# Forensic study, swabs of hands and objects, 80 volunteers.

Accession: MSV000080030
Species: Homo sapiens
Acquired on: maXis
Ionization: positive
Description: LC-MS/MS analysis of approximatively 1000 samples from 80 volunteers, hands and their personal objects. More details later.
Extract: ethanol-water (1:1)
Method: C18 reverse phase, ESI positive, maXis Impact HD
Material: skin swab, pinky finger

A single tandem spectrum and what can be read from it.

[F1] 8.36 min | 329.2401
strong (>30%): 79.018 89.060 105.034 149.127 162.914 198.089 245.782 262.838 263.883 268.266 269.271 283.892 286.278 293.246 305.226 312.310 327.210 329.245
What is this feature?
Low-mass fragments fit 149.127 C6H17N2O2+, 89.060 C4H9O2+, 79.018 C5H3O+. Possible markers: 89.060 (polyethylene glycol unit).
